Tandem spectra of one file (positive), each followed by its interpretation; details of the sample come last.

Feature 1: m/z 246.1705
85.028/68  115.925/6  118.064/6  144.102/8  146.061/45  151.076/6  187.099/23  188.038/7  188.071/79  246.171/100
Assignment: Best ion formula, uncertain: C12H24NO4+. Observed at 141 s.

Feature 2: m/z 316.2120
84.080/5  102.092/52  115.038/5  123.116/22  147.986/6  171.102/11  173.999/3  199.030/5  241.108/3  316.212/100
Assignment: Ion C16H30NO5+, likely [M+H]+ of C16H29NO5; structure open. Observed at 153 s.
Fragment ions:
- 316.212 C16H30NO5+ precursor
- 171.102 C9H15O3+ loss of C7H15NO2
- 123.116 C9H15+ loss of C7H15NO5
- 102.092 C5H12NO+
- 84.080 C5H10N+
Candidates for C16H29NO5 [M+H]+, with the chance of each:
- COC(=O)CCC(=O)OCCN1C(C)(C)CC(O)CC1(C)C, p=0.22
- not listed, p=0.78

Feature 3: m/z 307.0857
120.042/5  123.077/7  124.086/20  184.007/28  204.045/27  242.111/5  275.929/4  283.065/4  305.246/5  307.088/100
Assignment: Ion C13H15N4O3S+, likely [M+H]+ of C13H14N4O3S; structure open. Observed at 167 s.

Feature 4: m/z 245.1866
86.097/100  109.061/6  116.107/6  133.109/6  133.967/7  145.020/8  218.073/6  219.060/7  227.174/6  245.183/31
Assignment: Ion C12H25N2O3+, likely [M+H]+ of C12H24N2O3; structure open. Class: Carboxylic acids and derivatives. Observed at 157 s.
Fragment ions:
- 245.183 C12H25N2O3+ precursor
- 116.107 C6H14NO+ loss of C6H11NO2
- 109.061 C2H9N2O3+ loss of C10H16
- 86.097 C5H12N+ loss of C7H13NO3
Candidates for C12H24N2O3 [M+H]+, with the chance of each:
- H-Leu-Ile-OH, CCC(C)C(NC(=O)C(N)CC(C)C)C(=O)O, p=0.06
- Leucylleucine, CC(C)CC(N)C(=O)NC(CC(C)C)C(=O)O, p=0.06
- not listed, p=0.88

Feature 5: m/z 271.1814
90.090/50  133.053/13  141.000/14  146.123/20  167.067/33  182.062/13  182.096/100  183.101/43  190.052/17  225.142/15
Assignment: Tentatively Doxylamine, CN(C)CCOC(C)(c1ccccc1)c1ccccn1 (C17H22N2O, [M+H]+). Some main peaks are unassigned, so the spectrum may be mixed. Observed at 156 s.

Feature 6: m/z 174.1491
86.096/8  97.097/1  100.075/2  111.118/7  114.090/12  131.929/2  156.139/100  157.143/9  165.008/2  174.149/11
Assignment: Ion C9H20NO2+, likely [M+H]+ of C9H19NO2; structure open. This scan alone may not settle the call. Observed at 175 s.
Fragment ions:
- 174.149 C9H20NO2+ precursor
- 156.139 C9H18NO+ loss of H2O
- 111.118 C8H15+ loss of CH5NO2
- 86.096 C5H12N+ loss of C4H8O2

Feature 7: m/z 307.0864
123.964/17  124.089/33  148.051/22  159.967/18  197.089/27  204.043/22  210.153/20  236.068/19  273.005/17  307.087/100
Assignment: The ion is C13H15N4O3S+. This scan alone may not settle the call. Observed at 167 s.

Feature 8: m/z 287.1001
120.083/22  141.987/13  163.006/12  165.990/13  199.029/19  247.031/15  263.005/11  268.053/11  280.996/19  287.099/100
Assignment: Best ion formula, uncertain: C13H16N2NaO4+. This scan alone may not settle the call. Some main peaks are unassigned, so the spectrum may be mixed. Observed at 144 s.

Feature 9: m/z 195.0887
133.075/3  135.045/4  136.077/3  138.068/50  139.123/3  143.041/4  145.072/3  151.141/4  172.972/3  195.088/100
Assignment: No confident formula. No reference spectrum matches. Observed at 152 s.

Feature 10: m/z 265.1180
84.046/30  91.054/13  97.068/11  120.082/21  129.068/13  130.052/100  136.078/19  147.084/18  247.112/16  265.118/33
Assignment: Tentatively Phenylacetylglutamine, NC(=O)CCC(NC(=O)Cc1ccccc1)C(=O)O (C13H16N2O4, [M+H]+). Observed at 135 s.

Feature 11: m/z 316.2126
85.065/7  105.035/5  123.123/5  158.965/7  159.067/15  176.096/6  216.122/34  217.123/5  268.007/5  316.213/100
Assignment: Best ion formula, uncertain: C16H30NO5+. This scan alone may not settle the call. Observed at 141 s.

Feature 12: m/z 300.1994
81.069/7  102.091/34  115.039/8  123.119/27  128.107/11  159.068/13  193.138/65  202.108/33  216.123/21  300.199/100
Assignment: By mass alone: 128.107 C7H14NO+, 102.091 C5H12NO+, 81.069 C6H9+. No confident formula. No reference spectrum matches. Observed at 176 s.

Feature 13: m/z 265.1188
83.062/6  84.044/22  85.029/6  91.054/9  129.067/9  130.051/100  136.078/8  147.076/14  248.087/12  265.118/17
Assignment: Tentatively Phenylacetylglutamine, NC(=O)CCC(NC(=O)Cc1ccccc1)C(=O)O (C13H16N2O4, [M+H]+). Class: Carboxylic acids and derivatives. This scan alone may not settle the call. Observed at 146 s.
Fragment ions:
- 265.118 C13H17N2O4+ precursor
- 147.076 C5H11N2O3+ loss of C8H6O
- 130.051 C5H8NO3+ loss of C8H9NO
- 91.054 C7H7+ loss of C6H10N2O4
- 85.029 C4H5O2+ loss of C9H12N2O2
- 84.044 C4H6NO+ loss of C9H11NO3
Candidates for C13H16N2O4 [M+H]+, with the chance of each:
- Phenylacetylglutamine, NC(=O)CCC(NC(=O)Cc1ccccc1)C(=O)O, p=0.52
- not listed, p=0.48

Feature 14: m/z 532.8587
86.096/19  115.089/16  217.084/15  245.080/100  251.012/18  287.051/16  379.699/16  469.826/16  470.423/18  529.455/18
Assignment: By mass alone: 86.096 C5H12N+. Possible markers: 86.096 (leucine or isoleucine immonium). No confident formula. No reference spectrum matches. Observed at 181 s.

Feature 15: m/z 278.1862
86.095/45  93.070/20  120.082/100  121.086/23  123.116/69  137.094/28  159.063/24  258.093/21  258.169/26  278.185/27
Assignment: By mass alone: 123.116 C9H15+, 93.070 C7H9+. No confident formula. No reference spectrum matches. Observed at 182 s.

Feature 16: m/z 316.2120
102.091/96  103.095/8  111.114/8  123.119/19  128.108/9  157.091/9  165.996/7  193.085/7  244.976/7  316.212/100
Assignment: Ion C16H30NO5+, likely [M+H]+ of C16H29NO5; structure open. Observed at 156 s.
Fragment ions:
- 316.212 C16H30NO5+ precursor
- 128.108 C7H14NO+ loss of C9H16O4
- 102.091 C5H12NO+

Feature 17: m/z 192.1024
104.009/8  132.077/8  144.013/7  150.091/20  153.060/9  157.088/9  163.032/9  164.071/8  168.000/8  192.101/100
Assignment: Best ion formula, uncertain: C11H14NO2+. This scan alone may not settle the call. Observed at 161 s.

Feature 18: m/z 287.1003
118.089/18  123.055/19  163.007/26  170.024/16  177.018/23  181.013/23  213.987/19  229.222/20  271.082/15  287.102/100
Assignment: Best ion formula, uncertain: C13H16N2NaO4+. Observed at 146 s.

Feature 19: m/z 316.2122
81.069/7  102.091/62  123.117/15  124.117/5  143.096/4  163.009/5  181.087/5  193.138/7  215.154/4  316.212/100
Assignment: Best ion formula, uncertain: C16H30NO5+. This scan alone may not settle the call. Observed at 154 s.
Fragment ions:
- 316.212 C16H30NO5+ precursor
- 123.117 C9H15+ loss of C7H15NO5
- 102.091 C5H12NO+

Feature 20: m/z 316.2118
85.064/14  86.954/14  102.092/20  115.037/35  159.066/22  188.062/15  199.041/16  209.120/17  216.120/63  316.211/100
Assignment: Best ion formula, uncertain: C16H30NO5+. Some main peaks are unassigned, so the spectrum may be mixed. Observed at 142 s.

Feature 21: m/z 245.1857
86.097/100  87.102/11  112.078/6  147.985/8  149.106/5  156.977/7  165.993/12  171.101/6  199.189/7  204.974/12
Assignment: Ion C12H25N2O3+, likely [M+H]+ of C12H24N2O3; structure open. Class: Carboxylic acids and derivatives. Observed at 159 s.
Fragment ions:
- 171.101 C9H15O3+ loss of C3H10N2
- 86.097 C5H12N+ loss of C7H13NO3
Candidates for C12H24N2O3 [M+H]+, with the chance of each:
- Leucylleucine, CC(C)CC(N)C(=O)NC(CC(C)C)C(=O)O, p=0.26
- H-Leu-Ile-OH, CCC(C)C(NC(=O)C(N)CC(C)C)C(=O)O, p=0.04
- not listed, p=0.70

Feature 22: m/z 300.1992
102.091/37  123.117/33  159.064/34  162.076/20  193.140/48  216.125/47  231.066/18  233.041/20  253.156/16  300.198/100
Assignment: By mass alone: 123.117 C9H15+, 102.091 C5H12NO+. No confident formula. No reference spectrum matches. Observed at 175 s.

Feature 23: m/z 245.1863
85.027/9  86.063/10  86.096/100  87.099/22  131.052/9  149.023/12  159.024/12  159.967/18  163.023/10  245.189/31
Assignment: [M+H]+ of C12H24N2O3; a weak lead is Leucylleucine, CC(C)CC(N)C(=O)NC(CC(C)C)C(=O)O or something close to it. Class: Carboxylic acids and derivatives. Observed at 160 s.
Fragment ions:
- 86.096 C5H12N+ loss of C7H13NO3
Candidates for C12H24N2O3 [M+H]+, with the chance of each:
- Leucylleucine, CC(C)CC(N)C(=O)NC(CC(C)C)C(=O)O, p=0.26
- H-Leu-Ile-OH, CCC(C)C(NC(=O)C(N)CC(C)C)C(=O)O, p=0.04
- not listed, p=0.70

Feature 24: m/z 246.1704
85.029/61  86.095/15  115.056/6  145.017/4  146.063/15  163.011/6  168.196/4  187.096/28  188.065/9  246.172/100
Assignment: Neutral losses: C3H9N to 187.096. By mass alone: 85.029 C4H5O2+. Candidate ion formulas, none certain: C12H24NO4+ 0.11. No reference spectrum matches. Observed at 144 s.

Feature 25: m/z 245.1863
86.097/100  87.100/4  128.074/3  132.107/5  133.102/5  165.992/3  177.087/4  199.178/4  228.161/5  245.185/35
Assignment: [M+H]+ of C12H24N2O3; a weak lead is Leucylleucine, CC(C)CC(N)C(=O)NC(CC(C)C)C(=O)O or something close to it. Class: Carboxylic acids and derivatives. This scan alone may not settle the call. Observed at 157 s.
Fragment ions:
- 245.185 C12H25N2O3+ precursor
- 133.102 C10H13+ loss of C2H12N2O3
- 86.097 C5H12N+ loss of C7H13NO3
Candidates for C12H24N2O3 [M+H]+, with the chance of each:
- Leucylleucine, CC(C)CC(N)C(=O)NC(CC(C)C)C(=O)O, p=0.20
- 2-[[(2S)-2-amino-4-methylpentanoyl]amino]hexanoic acid, CCCCC(NC(=O)C(N)CC(C)C)C(=O)O, p=0.08
- H-Leu-Ile-OH, CCC(C)C(NC(=O)C(N)CC(C)C)C(=O)O, p=0.05
- not listed, p=0.67

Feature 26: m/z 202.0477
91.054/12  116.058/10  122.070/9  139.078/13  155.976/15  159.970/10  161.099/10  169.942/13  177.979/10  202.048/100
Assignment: Best ion formula, uncertain: C9H9NNaO3+. Another ion of the same compound would help confirm this. Observed at 139 s.

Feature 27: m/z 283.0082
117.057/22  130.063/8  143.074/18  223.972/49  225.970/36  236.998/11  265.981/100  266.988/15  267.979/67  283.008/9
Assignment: Ion C11H12BrN2O2+, likely [M+H]+ of C11H11BrN2O2; structure open. Observed at 183 s.

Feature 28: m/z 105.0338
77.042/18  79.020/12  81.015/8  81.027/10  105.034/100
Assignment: The ion is C7H5O+. This scan alone may not settle the call. Observed at 136 s.

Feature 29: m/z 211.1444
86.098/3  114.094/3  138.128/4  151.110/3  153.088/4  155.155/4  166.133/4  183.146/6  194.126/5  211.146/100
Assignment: Best ion formula, uncertain: C11H19N2O2+. Observed at 174 s.

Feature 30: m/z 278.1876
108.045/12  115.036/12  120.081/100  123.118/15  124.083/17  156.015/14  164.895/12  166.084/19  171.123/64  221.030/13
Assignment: By mass alone: 120.081 C8H10N+. Possible markers: 120.081 (phenylalanine immonium). No confident formula. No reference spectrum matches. Observed at 180 s.

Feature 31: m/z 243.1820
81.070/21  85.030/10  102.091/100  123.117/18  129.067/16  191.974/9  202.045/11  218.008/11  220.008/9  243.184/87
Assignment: By mass alone: 123.117 C9H15+, 81.070 C6H9+. No confident formula. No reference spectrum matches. Observed at 139 s.

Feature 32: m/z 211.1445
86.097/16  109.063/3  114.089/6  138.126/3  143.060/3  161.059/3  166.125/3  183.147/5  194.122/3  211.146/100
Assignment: By mass alone: 86.097 C5H12N+. Possible markers: 86.097 (leucine or isoleucine immonium). No confident formula. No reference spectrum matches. Observed at 175 s.

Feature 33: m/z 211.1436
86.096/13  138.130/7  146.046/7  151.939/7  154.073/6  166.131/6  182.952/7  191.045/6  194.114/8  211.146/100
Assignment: By mass alone: 86.096 C5H12N+. Possible markers: 86.096 (leucine or isoleucine immonium). No confident formula. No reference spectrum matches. Observed at 171 s.

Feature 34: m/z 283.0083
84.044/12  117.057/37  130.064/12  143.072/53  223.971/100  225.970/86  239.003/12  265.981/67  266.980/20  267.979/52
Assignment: Ion C11H12BrN2O2+, likely [M+H]+ of C11H11BrN2O2; structure open. Observed at 181 s.

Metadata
Organism: Homo sapiens
MS platform: maXis 4G
Preparation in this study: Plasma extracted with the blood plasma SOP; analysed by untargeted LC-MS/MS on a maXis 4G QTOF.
Material: blood plasma
Clinical group: healthy
Project: Nobel twin study blood plasma
Repository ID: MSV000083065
